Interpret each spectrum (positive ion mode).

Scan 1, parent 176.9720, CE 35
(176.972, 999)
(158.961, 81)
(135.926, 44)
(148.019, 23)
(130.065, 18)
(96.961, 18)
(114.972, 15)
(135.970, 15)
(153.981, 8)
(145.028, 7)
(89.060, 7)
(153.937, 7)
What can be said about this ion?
Reads as iron adduct ion (FeC3H7NO4+).

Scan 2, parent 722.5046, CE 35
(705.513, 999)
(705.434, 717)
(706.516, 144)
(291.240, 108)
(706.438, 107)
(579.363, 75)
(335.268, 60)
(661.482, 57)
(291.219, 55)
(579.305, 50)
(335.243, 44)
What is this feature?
Ion formula probably C37H72NO12+. This ion alone may not settle the call. Some main peaks are unassigned, so the spectrum may be mixed.

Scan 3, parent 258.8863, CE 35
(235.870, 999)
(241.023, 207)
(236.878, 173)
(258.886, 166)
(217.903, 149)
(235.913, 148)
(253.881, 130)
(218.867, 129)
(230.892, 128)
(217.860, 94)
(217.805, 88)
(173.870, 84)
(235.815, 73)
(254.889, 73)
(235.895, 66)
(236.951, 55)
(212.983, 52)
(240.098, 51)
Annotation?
Likely inorganic or metal-containing ion.

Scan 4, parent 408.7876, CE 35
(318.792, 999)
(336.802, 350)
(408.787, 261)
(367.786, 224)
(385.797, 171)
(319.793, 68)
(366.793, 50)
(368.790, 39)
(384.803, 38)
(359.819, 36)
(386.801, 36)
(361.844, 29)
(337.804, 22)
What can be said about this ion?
Likely inorganic or metal-containing ion.

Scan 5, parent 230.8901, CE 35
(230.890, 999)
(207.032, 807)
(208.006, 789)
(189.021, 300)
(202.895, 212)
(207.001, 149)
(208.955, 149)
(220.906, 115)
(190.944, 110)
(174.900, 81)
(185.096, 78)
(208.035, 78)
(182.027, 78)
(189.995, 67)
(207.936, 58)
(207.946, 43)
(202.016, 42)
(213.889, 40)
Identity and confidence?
Ion formula probably C4HBrNaO5+. Some main peaks are unassigned, so the spectrum may be mixed.

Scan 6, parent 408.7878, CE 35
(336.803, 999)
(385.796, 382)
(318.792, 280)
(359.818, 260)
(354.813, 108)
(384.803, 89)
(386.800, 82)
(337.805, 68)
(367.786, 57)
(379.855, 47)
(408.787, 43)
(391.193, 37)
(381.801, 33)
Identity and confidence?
Likely inorganic or metal-containing ion.

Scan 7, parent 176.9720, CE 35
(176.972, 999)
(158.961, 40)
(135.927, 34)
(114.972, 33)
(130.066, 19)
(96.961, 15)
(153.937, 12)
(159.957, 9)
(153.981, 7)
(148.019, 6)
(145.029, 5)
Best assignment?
Likely inorganic or metal-containing ion.

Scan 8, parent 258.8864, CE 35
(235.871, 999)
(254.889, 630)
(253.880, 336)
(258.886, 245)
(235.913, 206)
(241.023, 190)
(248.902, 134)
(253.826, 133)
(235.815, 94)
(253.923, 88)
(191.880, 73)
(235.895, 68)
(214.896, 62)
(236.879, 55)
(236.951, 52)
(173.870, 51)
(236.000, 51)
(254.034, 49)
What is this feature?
Likely inorganic or metal-containing ion.

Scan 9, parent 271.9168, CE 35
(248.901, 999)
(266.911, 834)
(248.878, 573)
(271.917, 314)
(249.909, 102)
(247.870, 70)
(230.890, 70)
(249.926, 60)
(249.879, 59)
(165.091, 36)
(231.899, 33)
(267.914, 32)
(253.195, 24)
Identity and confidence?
Likely inorganic or metal-containing ion.

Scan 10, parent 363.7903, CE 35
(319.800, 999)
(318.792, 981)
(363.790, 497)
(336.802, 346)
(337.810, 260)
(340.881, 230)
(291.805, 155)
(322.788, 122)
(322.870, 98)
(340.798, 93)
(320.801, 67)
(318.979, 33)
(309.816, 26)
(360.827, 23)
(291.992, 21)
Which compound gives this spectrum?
Likely inorganic or metal-containing ion.

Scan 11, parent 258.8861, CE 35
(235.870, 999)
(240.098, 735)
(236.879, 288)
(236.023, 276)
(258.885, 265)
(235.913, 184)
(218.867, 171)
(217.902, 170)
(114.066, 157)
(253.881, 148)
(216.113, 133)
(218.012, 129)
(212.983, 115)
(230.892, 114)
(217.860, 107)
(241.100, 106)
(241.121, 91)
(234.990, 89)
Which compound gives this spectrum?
Likely inorganic or metal-containing ion.

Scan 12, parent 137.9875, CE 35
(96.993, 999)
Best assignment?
Likely inorganic or metal-containing ion. This scan alone may not settle the call.

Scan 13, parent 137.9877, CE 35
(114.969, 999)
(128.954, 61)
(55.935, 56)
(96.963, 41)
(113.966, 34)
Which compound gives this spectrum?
Likely inorganic or metal-containing ion.

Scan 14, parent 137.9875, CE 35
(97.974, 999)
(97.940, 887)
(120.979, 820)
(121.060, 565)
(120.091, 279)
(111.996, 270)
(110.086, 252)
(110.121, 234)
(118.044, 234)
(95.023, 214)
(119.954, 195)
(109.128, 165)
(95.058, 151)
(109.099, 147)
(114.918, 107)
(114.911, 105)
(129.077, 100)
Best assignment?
Likely inorganic or metal-containing ion. This scan alone may not settle the call.

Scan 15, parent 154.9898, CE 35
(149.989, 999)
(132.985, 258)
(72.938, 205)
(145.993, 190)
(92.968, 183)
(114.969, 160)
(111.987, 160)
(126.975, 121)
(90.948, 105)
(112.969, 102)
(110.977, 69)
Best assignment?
Likely inorganic or metal-containing ion.

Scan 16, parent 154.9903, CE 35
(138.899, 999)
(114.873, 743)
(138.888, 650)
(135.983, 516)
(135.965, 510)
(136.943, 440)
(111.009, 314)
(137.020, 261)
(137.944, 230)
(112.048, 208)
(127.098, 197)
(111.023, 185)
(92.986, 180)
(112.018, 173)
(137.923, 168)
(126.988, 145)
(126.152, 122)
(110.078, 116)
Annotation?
Likely inorganic or metal-containing ion.

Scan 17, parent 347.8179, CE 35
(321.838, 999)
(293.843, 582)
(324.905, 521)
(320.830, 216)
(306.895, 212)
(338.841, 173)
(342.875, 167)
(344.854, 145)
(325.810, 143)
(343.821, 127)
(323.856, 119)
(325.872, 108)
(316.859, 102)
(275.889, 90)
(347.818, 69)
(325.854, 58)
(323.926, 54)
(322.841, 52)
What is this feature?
Likely inorganic or metal-containing ion.

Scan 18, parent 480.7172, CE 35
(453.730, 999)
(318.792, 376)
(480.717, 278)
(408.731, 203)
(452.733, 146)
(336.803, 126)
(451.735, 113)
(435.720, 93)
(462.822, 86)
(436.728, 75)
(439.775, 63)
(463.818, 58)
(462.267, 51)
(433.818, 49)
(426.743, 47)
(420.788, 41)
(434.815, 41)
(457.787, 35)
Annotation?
Likely inorganic or metal-containing ion.

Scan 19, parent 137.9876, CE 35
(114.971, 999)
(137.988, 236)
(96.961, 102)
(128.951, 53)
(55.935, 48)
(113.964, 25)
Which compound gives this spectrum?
Likely inorganic or metal-containing ion.

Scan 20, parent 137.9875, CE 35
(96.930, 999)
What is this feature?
Likely inorganic or metal-containing ion. This scan alone may not settle the call.

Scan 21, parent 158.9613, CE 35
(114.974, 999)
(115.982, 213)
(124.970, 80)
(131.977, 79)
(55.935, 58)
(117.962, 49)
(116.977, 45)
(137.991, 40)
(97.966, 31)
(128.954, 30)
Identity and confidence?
Likely inorganic or metal-containing ion.

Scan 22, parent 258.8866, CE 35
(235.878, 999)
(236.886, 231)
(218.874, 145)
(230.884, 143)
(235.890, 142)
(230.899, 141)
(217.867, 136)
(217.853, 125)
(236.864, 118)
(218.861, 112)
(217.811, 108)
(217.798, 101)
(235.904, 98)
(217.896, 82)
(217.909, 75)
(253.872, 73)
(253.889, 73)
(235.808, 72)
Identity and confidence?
Likely inorganic or metal-containing ion.

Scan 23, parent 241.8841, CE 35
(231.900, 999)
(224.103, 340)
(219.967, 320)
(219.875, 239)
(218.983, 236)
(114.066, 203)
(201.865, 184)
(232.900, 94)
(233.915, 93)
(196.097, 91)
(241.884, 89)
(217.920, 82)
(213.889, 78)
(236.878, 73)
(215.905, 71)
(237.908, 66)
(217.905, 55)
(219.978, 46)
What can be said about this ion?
Likely inorganic or metal-containing ion.

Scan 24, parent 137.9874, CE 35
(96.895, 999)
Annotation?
Likely inorganic or metal-containing ion. This scan alone may not settle the call.

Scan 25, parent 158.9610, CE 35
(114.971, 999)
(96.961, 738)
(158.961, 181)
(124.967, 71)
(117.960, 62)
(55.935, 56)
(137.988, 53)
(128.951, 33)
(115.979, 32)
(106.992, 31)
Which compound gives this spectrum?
Likely inorganic or metal-containing ion.
